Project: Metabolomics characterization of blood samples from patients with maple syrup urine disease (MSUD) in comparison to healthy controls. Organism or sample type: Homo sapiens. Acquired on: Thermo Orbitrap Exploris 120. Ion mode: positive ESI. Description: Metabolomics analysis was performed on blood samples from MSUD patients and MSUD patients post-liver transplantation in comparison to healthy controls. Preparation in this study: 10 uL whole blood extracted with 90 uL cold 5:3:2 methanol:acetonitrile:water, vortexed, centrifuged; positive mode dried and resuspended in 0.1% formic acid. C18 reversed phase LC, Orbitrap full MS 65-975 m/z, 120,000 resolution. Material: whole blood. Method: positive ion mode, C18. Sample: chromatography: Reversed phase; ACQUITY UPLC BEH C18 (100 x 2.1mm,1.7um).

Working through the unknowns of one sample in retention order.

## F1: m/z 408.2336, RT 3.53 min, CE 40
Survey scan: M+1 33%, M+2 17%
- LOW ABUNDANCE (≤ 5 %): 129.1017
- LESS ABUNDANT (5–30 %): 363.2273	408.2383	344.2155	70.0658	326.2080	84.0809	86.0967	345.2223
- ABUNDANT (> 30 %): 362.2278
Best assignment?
Low-mass fragments fit 86.0967 C5H12N+, 84.0809 C5H10N+, 70.0658 C4H8N+. Tentative formulas, best first: C17H34N3O8+ (score 0.21, explains 54%). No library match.

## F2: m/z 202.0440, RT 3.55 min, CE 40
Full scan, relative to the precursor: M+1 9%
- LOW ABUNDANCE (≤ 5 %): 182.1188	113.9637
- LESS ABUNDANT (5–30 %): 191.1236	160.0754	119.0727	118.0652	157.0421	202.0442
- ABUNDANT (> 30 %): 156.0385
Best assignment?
Composition C9H11ClNO2+; not identified further. What was isolated is the M+2 isotope of that ion.

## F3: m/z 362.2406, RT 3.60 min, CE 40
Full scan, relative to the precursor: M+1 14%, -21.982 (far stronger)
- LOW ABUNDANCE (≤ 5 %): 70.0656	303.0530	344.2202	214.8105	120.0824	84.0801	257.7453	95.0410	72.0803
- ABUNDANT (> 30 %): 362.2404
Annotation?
Composition C18H33N3NaO3+; not identified further. This ion alone may not settle the call.

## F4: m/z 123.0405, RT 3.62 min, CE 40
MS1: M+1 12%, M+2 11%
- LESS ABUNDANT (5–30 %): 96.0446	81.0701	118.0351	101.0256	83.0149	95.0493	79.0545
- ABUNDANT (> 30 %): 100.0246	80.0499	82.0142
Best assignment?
Reads as magnesium adduct ion (MgC4H7N2O+). Estimated probability 0.75.

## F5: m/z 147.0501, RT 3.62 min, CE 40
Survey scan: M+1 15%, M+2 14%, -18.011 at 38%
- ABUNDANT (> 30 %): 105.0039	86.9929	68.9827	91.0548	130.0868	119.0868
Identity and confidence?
Reads as magnesium adduct ion (MgC4H11O4+). Estimated probability 0.61.

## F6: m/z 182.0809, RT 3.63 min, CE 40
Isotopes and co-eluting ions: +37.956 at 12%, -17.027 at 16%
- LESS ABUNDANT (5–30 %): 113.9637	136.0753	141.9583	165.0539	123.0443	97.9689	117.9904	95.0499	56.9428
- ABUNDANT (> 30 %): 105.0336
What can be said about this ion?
C9H12NO3+; most likely C9H11NO3 as [M+H]+. No structure assigned. Estimated probability 0.83.
Fragment ions: 95.0499 C6H7O+ (loss of C3H5NO2) | 105.0336 C7H5O+ (loss of C2H7NO2) | 123.0443 C7H7O2+ (loss of C2H5NO) | 136.0753 C8H10NO+ (loss of CH2O2) | 165.0539 C9H9O3+ (loss of NH3)

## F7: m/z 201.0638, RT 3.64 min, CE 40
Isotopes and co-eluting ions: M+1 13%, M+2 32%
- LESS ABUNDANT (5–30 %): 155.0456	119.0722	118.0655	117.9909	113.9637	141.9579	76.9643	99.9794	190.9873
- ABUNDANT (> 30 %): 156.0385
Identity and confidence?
Low-mass fragments fit 155.0456 C6H7N2O3+, 118.0655 C8H8N+. No confident formula. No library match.

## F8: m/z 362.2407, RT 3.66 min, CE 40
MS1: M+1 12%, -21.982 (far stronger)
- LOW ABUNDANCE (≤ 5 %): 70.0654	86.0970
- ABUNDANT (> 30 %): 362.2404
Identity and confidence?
Likely O=C1CCCCCNC(=O)CCCCCNC(=O)CCCCCN1 (C18H33N3O3, [M+Na]+). This ion alone may not settle the call. Estimated probability 0.70.
Fragment ions: 70.0654 C4H8N+ | 86.0970 C5H12N+ | 362.2404 C18H33N3NaO3+ precursor
